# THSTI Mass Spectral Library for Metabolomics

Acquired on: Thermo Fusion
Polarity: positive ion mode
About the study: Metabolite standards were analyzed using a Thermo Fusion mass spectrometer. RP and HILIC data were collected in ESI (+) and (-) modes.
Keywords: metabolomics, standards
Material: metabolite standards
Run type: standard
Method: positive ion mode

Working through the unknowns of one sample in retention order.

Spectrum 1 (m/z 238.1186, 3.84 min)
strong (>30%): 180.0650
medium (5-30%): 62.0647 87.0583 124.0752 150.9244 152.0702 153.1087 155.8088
Best ion formula, uncertain: C11H16N3O3+. Confidence 0.60.
Annotated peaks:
180.0650 C9H10NO3+ loss of C2H6N2
152.0702 C8H10NO2+ loss of C3H6N2O
124.0752 C7H10NO+

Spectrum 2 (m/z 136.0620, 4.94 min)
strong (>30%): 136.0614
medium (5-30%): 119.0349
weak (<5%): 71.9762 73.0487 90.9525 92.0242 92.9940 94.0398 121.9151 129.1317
Ion formula C5H6N5+; adduct and structure open. Class: Imidazopyrimidines. This scan alone may not settle the call. Confidence 0.98.
Annotated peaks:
136.0614 C5H6N5+ (precursor)
119.0349 C5H3N4+ loss of NH3
94.0398 C4H4N3+ loss of CH2N2
92.0242 C4H2N3+ loss of CH4N2

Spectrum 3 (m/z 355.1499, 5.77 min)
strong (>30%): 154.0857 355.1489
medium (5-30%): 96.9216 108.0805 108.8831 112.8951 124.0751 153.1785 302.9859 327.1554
Precursor loses CO to 327.1554. Small ions: 154.0857 C8H12NO2+, 124.0751 C7H10NO+, 108.0805 C7H10N+. No confident formula. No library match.

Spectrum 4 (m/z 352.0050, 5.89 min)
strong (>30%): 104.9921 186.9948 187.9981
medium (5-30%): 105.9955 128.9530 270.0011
Formula candidates: C9H16NNaO6PS2+ 0.12. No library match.

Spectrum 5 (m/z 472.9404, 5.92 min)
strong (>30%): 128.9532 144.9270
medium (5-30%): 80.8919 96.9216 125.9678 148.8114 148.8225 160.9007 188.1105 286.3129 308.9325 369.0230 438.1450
Reads as inorganic or metal-containing ion. Confidence 0.80.

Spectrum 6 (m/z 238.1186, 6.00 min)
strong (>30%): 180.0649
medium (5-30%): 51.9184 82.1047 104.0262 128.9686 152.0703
Small ions: 152.0703 C8H10NO2+. Formula candidates: C11H16N3O3+ 0.44. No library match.

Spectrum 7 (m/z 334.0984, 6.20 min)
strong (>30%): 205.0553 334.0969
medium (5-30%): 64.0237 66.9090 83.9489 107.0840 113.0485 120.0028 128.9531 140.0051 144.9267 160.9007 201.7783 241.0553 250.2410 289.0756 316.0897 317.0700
Precursor loses CH3NO to 289.0756, C5H7NO3 to 205.0553. Formula candidates: C12H21N3O4PS+ 0.11. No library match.

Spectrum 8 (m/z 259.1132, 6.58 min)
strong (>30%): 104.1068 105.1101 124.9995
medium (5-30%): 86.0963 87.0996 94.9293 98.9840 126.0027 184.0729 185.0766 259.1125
Ion formula C8H21NO6P+; adduct and structure open. The selected precursor is its M+1 isotope peak.

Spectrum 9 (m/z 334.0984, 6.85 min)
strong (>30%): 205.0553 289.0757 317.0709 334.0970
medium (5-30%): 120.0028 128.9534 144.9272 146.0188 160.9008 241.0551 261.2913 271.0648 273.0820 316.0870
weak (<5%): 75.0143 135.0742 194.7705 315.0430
Precursor loses NH3 to 317.0709, CH3NO to 289.0757, C5H7NO3 to 205.0553. Formula candidates: C12H21N3O4PS+ 0.30; C17H17N3NaOS+ 0.20. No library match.

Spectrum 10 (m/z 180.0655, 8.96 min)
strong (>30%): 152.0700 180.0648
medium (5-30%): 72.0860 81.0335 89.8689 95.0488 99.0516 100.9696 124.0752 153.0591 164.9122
Ion C9H10NO3+, likely [M+H]+ of C9H9NO3; structure open. Confidence 0.76.
Chance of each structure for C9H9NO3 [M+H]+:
7-hydroxy-3-methyl-3,4-dihydro-1,4-benzoxazin-2-one, CC1Nc2ccc(O)cc2OC1=O, p=0.14
5-hydroxy-3-methyl-3,4-dihydro-1,4-benzoxazin-2-one, CC1Nc2c(O)cccc2OC1=O, p=0.09
5-hydroxy-2-methyl-4H-1,4-benzoxazin-3-one, CC1Oc2cccc(O)c2NC1=O, p=0.09
not listed, p=0.68
Annotated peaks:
180.0648 C9H10NO3+ (precursor)
152.0700 C8H10NO2+ loss of CO
124.0752 C7H10NO+ loss of C2O2
95.0488 C6H7O+ loss of C3H3NO2
81.0335 C5H5O+ loss of C4H5NO2

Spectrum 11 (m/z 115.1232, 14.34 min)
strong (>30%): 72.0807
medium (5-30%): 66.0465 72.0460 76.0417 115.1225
Ion C6H15N2+, likely [M+H]+ of C6H14N2; structure open. Confidence 0.88.
Chance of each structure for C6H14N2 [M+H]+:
1-ethylpiperazine, CCN1CCNCC1, p=0.10
not listed, p=0.90
Annotated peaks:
115.1225 C6H15N2+ (precursor)
72.0807 C4H10N+ loss of C2H5N
